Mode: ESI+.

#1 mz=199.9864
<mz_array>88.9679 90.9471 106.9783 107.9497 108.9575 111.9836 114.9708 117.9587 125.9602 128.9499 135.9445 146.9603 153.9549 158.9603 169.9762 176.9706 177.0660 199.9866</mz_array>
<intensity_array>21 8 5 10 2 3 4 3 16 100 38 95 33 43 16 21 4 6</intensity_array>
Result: Likely inorganic or metal-containing ion. (p = 0.80). RT = 8.1 min

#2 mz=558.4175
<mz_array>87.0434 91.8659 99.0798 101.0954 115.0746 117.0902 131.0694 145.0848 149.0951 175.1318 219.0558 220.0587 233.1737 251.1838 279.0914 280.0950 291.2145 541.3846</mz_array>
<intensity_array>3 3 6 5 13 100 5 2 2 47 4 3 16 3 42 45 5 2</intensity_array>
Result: Likely PPG (9), CC(O)COC(C)COC(C)COC(C)COC(C)COC(C)COC(C)COC(C)COC(C)CO or a close isomer (C27H56O10, [M+NH4]+). Class: Organooxygen compounds. (p = 0.70). RT = 8.1 min.
Peak assignments: 99.0798 C6H11O+; 101.0954 C6H13O+; 115.0746 C6H11O2+; 117.0902 C6H13O2+; 131.0694 C6H11O3+; 175.1318 C9H19O3+; 233.1737 C12H25O4+; 291.2145 C15H31O5+
Ranked candidates for C27H56O10 [M+NH4]+: PPG (9), CC(O)COC(C)COC(C)COC(C)COC(C)COC(C)COC(C)COC(C)COC(C)CO (40%); something else (60%)

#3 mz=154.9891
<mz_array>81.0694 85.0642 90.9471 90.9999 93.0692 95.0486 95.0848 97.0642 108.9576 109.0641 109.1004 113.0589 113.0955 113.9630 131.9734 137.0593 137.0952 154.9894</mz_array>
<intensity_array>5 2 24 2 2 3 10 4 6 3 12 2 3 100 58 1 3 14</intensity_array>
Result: Probably not a sample metabolite as such: iron adduct ion, FeC4H7N2O+. (p = 0.92). RT = 8.0 min

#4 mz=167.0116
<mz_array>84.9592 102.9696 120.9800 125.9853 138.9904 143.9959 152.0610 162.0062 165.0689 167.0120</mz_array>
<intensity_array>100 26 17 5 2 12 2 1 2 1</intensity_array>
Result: Likely inorganic or metal-containing ion. (p = 0.80). RT = 8.1 min

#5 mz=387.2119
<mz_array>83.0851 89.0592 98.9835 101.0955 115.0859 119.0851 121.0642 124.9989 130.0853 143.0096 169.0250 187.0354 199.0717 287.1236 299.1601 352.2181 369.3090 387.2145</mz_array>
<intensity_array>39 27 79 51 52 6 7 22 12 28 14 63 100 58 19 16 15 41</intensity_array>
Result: Ion C16H36O8P+, likely [M+H]+ of C16H35O8P; structure open. Class: Organic phosphoric acids and derivatives. (p = 0.81). RT = 8.0 min.
Peak assignments: 83.0851 C6H11+; 89.0592 C4H9O2+; 98.9835 H4O4P+; 101.0955 C6H13O+; 119.0851 C9H11+; 121.0642 C8H9O+; 124.9989 C2H6O4P+; 143.0096 C2H8O5P+; 169.0250 C4H10O5P+; 187.0354 C4H12O6P+; 199.0717 C6H16O5P+; 287.1236 C10H24O7P+; 299.1601 C12H28O6P+; 387.2145 precursor
Ranked candidates for C16H35O8P [M+H]+: CCCCOCCOP(=O)(OCCOCCO)OCCOCCCC (in silico) (21%); something else (79%)

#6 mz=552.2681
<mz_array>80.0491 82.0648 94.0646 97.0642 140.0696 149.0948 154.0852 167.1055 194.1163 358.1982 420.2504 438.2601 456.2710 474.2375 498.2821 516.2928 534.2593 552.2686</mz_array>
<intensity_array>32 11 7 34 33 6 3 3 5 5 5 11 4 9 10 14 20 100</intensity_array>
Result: Ranked ion formulas (unconfirmed): C29H43ClNO7+ (97% of fragment height); C33H39NNaO5+ (86% of fragment height). Mass differences fit HCl to 516.2928. Fragments with one fitting formula: 167.1055 C10H15O2+, 154.0852 C8H12NO2+, 149.0948 C10H13O+, 140.0696 C7H10NO2+, 97.0642 C6H9O+, 94.0646 C6H8N+, 82.0648 C5H8N+, 80.0491 C5H6N+. RT = 8.1 min

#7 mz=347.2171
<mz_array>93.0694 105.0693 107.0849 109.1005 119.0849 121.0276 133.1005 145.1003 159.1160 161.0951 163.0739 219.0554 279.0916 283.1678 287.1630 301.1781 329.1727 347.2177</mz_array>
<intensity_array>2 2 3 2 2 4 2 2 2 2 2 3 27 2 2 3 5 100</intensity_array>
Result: Tentative composition C19H32NaO4+. This spectrum alone may not be enough to confirm it. RT = 8.0 min

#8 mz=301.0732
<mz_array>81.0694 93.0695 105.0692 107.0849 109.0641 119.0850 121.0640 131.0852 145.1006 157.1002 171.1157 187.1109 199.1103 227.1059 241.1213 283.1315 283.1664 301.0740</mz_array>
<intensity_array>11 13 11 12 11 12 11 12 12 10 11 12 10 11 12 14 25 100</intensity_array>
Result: Tentative composition C18H15NaOP+. Another ion of the same compound would help confirm this. RT = 8.1 min

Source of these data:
Source given for the study: environmental samples
Mass spectrometer: Q Exactive
Preparation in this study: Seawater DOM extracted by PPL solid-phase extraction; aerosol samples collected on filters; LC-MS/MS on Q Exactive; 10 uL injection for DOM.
This injection: extract: PPL solid-phase extraction; setting: BEAST 2018 mesocosm experiment; bloom: 3; material: seawater dissolved organic matter
Dataset: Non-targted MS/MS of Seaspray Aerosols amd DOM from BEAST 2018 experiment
Keywords: DOM, Seaspray, Aerosol
